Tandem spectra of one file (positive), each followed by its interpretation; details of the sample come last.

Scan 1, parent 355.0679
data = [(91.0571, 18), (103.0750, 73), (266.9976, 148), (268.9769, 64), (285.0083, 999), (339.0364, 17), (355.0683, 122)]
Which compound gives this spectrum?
Reads as siloxane background ion. tR 2350 s.

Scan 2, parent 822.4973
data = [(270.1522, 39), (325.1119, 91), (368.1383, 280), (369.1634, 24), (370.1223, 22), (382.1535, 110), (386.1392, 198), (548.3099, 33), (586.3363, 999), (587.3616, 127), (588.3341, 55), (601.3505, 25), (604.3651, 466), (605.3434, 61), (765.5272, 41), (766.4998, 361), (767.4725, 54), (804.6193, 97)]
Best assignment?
Likely formula C48H69N3O7 ([M+Na]+, ion C48H69N3NaO7+). This scan alone may not settle the call. tR 2091 s.
Assigned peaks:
  766.4998 C47H69NNaO6+ loss of CN2O
  587.3616 C31H52N2NaO7+
  586.3363 C37H45N3NaO2+
Possible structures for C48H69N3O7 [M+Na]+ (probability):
  CC(C)(C)c1cc(Cn2c(=O)n(Cc3cc(C(C)(C)C)c(O)c(C(C)(C)C)c3)c(=O)n(Cc3cc(C(C)(C)C)c(O)c(C(C)(C)CO)c3)c2=O)cc(C(C)(C)C)c1O (in silico), p=5%
  CC(C)(C)c1cc(Cn2c(=O)n(Cc3cc(C(C)(C)C)c(O)c(C(C)(C)C)c3)c(=O)n(C(O)c3cc(C(C)(C)C)c(O)c(C(C)(C)C)c3)c2=O)cc(C(C)(C)C)c1O (in silico), p=3%
  CC(C)(C)c1cc(Cn2c(=O)n(Cc3cc(C(C)(C)C)c(O)c(C(C)(C)C)c3)c(=O)n(Cc3cc(C(C)(C)C)c(O)c(C(C)(C)C)c3O)c2=O)cc(C(C)(C)C)c1O (in silico), p=3%
  something else, p=89%

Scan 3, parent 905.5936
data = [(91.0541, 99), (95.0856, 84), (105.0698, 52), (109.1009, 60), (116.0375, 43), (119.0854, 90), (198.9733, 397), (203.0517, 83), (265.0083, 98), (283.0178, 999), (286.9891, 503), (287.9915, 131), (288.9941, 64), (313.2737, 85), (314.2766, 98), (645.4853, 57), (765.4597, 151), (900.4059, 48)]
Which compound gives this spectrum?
Fragments with one fitting formula: 119.0854 C9H11+, 109.1009 C8H13+, 105.0698 C8H9+, 95.0856 C7H11+, 91.0541 C7H7+. tR 2206 s.

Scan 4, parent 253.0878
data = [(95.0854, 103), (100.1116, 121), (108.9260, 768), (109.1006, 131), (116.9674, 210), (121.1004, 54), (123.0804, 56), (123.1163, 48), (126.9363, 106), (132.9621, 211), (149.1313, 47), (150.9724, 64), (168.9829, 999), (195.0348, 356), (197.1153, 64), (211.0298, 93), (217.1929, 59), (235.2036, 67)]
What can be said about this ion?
Fragments with one fitting formula: 123.0804 C8H11O+, 121.1004 C9H13+, 109.1006 C8H13+, 95.0854 C7H11+. tR 2103 s.

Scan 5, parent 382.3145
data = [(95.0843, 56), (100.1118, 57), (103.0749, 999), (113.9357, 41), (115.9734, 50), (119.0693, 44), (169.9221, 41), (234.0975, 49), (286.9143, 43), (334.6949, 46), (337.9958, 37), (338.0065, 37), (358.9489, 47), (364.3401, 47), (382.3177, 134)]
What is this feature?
Fragments with one fitting formula: 103.0749 C5H11O2+, 100.1118 C6H14N+, 95.0843 C7H11+. tR 2114 s.

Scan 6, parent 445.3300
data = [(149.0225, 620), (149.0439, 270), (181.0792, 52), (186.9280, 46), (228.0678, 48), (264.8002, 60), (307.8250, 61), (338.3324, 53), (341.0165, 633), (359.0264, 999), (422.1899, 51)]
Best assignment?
Reads as siloxane background ion. tR 2164 s.

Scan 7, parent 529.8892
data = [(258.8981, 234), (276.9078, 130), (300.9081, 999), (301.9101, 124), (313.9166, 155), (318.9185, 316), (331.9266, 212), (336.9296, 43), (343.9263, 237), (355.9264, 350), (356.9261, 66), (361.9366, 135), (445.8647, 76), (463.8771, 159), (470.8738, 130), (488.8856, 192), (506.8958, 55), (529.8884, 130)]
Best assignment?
Reads as inorganic or metal-containing ion. tR 2149 s.

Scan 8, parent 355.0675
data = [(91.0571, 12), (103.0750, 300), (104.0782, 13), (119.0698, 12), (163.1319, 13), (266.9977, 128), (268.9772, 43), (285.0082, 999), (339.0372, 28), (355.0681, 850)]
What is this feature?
Reads as siloxane background ion. tR 2233 s.

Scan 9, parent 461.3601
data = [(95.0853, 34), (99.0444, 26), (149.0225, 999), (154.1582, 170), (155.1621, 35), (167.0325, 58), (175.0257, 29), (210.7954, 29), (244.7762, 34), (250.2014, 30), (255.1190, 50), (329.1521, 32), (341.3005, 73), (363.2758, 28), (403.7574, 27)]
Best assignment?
Ion formula probably C29H49O4+. This ion alone may not settle the call. tR 2384 s.
Assigned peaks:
  167.0325 C8H7O4+
  149.0225 C8H5O3+

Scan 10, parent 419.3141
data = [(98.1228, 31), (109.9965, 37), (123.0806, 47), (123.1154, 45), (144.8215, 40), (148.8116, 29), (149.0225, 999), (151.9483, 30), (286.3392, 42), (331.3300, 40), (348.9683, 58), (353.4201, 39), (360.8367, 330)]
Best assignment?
Likely formula C26H42O4 ([M+H]+, ion C26H43O4+). This scan alone may not settle the call. tR 2380 s.
Assigned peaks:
  149.0225 C8H5O3+
  123.1154 C9H15+
  123.0806 C8H11O+
Possible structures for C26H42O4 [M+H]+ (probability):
  Diisononyl phthalate, CC(C)CCCCCCOC(=O)c1ccccc1C(=O)OCCCCCCC(C)C, p=22%
  2-O-(5-methylhexyl) 1-O-undecyl benzene-1,2-dicarboxylate, CCCCCCCCCCCOC(=O)c1ccccc1C(=O)OCCCCC(C)C, p=4%
  Octyl decyl phthalate, CCCCCCCCCCOC(=O)c1ccccc1C(=O)OCCCCCCCC, p=4%
  1-O-dodecyl 2-O-(4-methylpentyl) benzene-1,2-dicarboxylate, CCCCCCCCCCCCOC(=O)c1ccccc1C(=O)OCCCC(C)C, p=3%
  something else, p=67%

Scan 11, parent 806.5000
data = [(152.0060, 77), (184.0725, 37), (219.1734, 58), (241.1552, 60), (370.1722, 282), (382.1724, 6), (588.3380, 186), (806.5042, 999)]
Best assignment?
[M+Na]+ of C48H69N3O6; a weak lead is CC(C)Cc1cc(Cn2c(=O)n(Cc3cc(CC(C)C)c(O)c(C(C)(C)C)c3)c(=O)n(Cc3cc(CC(C)C)c(O)c(C(C)(C)C)c3)c2=O)cc(C(C)(C)C)c1O or something close to it. tR 2203 s.
Assigned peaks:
  806.5042 C48H69N3NaO6+ (precursor)
  370.1722 C18H25N3NaO4+
  241.1552 C15H22NaO+
  219.1734 C15H23O+
  184.0725 C10H11NNaO+
  152.0060 C3H3N3NaO3+
Possible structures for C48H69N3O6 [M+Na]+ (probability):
  Irganox 3114, CC(C)(C)c1cc(Cn2c(=O)n(Cc3cc(C(C)(C)C)c(O)c(C(C)(C)C)c3)c(=O)n(Cc3cc(C(C)(C)C)c(O)c(C(C)(C)C)c3)c2=O)cc(C(C)(C)C)c1O, p=30%
  CC(C)Cc1cc(Cn2c(=O)n(Cc3cc(CC(C)C)c(O)c(C(C)(C)C)c3)c(=O)n(Cc3cc(CC(C)C)c(O)c(C(C)(C)C)c3)c2=O)cc(C(C)(C)C)c1O, p=3%
  something else, p=67%

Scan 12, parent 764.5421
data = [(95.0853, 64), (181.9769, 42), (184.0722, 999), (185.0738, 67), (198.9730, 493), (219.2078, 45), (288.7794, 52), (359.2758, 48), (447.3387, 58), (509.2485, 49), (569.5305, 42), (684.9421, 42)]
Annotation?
Probably PS 34:0, C40H78NO10P, as [M+H]+. tR 2285 s.
Assigned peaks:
  509.2485 C23H42O10P+
  184.0722 C5H15NO4P+
  95.0853 C7H11+

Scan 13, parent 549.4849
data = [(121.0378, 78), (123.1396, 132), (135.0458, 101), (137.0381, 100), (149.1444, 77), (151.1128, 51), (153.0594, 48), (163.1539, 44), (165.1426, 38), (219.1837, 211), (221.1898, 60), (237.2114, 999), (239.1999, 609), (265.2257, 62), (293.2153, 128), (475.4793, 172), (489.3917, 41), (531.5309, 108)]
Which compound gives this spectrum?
The ion is C35H65O4+. This scan alone may not settle the call. tR 2186 s.

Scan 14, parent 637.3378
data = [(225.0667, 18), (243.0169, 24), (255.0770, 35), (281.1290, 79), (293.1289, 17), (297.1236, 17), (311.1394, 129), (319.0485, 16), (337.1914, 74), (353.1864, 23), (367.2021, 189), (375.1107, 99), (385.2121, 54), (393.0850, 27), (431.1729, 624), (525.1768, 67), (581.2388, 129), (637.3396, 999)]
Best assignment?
Formula candidates: C34H55O7P2+ (84% of fragment height). tR 2369 s.

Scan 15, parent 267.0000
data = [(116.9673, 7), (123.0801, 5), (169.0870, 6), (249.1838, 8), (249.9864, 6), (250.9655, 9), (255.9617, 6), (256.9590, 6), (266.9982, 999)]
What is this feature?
Reads as inorganic or metal-containing ion. tR 2372 s.

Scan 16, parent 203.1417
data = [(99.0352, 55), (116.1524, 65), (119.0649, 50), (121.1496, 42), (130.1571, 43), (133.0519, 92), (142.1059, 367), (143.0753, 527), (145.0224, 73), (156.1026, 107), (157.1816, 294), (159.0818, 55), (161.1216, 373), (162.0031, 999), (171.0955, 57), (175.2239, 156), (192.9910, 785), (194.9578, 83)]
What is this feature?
The ion is C14H19O+. This scan alone may not settle the call. Much of the strong signal is not assigned to this ion. tR 2224 s.

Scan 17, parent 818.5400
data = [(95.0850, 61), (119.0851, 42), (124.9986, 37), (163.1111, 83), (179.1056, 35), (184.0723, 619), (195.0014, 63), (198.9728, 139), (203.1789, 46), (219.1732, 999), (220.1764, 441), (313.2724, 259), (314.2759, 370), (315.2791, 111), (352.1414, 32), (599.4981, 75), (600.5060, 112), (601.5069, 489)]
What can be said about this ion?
Fragments with one fitting formula: 163.1111 C11H15O+, 95.0850 C7H11+. tR 2307 s.

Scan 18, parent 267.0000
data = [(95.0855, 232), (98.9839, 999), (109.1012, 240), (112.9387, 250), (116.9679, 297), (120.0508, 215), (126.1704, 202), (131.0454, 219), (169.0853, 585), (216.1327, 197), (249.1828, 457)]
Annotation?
Unassigned. tR 2212 s.

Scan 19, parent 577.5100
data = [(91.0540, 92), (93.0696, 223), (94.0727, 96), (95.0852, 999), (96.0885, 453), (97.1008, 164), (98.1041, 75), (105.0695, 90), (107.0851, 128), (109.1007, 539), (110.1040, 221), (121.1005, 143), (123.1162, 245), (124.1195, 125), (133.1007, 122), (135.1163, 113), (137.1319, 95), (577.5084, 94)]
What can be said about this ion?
Fragments with one fitting formula: 137.1319 C10H17+, 135.1163 C10H15+, 133.1007 C10H13+, 123.1162 C9H15+, 121.1005 C9H13+, 109.1007 C8H13+, 107.0851 C8H11+, 105.0695 C8H9+, 97.1008 C7H13+, 95.0852 C7H11+, 93.0696 C7H9+, 91.0540 C7H7+. tR 2355 s.

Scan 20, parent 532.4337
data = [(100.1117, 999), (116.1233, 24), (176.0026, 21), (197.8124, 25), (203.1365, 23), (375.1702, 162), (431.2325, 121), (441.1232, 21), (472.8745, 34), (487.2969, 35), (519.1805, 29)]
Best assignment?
Ion formula probably C33H58NO4+. This scan alone may not settle the call. tR 2135 s.
Assigned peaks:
  100.1117 C6H14N+

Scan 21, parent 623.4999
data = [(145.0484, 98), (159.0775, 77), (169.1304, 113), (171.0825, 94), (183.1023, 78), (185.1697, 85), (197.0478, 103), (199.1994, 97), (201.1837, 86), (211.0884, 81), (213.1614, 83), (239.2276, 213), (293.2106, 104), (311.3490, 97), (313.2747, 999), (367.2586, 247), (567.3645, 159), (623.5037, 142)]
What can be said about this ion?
The ion is C41H67O4+. This scan alone may not settle the call. tR 2216 s.

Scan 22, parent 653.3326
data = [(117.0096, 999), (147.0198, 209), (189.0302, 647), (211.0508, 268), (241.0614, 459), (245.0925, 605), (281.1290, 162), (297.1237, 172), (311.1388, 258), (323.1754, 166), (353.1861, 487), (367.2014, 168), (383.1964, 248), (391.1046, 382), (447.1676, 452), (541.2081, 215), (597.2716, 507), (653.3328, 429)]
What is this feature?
Ion formula probably C34H55O8P2+. tR 2385 s.
Assigned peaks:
  653.3328 C34H55O8P2+ (precursor)
  597.2716 C30H47O8P2+ loss of C4H8
  541.2081 C26H39O8P2+ loss of C8H16
  447.1676 C20H33O7P2+
  391.1046 C16H25O7P2+
  383.1964 C20H32O5P+
  367.2014 C20H32O4P+
  353.1861 C19H30O4P+
  323.1754 C18H28O3P+
  311.1388 C16H24O4P+
  297.1237 C15H22O4P+
  281.1290 C15H22O3P+
  245.0925 C11H18O4P+
  241.0614 C11H14O4P+
  211.0508 C10H12O3P+
  189.0302 C7H10O4P+
  147.0198 C5H8O3P+

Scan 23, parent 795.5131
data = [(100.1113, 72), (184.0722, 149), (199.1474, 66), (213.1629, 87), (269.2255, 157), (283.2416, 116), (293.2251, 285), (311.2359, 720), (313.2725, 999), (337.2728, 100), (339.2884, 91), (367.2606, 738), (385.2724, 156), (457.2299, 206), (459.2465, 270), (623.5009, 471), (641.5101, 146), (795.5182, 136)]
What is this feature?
Likely formula C44H77O11P ([M+H-H2O]+, ion C44H76O10P+). tR 2177 s.
Assigned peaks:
  795.5182 C44H76O10P+ (precursor)
  459.2465 C23H40O7P+
  385.2724 C25H37O3+
  339.2884 C21H39O3+
  337.2728 C21H37O3+
  313.2725 C19H37O3+
  311.2359 C22H31O+
  293.2251 C22H29+
  283.2416 C21H31+
  269.2255 C20H29+
  213.1629 C16H21+
  199.1474 C15H19+
  184.0722 C9H12O4+•

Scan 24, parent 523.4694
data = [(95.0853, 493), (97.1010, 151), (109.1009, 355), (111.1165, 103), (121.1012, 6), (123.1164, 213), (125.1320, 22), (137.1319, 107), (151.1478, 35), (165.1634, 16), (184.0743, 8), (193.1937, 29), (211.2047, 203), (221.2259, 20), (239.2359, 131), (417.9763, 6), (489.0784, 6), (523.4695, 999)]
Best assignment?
Ion formula probably C33H63O4+. tR 2120 s.
Assigned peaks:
  523.4695 C33H63O4+ (precursor)
  239.2359 C16H31O+
  221.2259 C16H29+
  211.2047 C14H27O+
  193.1937 C14H25+
  151.1478 C11H19+
  137.1319 C10H17+
  125.1320 C9H17+
  123.1164 C9H15+
  111.1165 C8H15+
  109.1009 C8H13+
  97.1010 C7H13+
  95.0853 C7H11+

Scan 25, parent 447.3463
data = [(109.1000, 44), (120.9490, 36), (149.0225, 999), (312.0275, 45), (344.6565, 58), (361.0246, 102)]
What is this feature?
Ion formula probably C28H47O4+. This ion alone may not settle the call. tR 2145 s.
Assigned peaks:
  149.0225 C8H5O3+
  109.1000 C8H13+

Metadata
Species: Mus musculus
Mass spectrometer: LTQ Orbitrap Velos
Study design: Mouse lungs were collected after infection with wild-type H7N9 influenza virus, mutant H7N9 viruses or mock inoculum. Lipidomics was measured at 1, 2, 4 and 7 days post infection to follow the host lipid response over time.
Sample metadata: material: lung; method: lipidomics LC-MS/MS positive mode, LTQ Orbitrap Velos; time: 1 days
Project: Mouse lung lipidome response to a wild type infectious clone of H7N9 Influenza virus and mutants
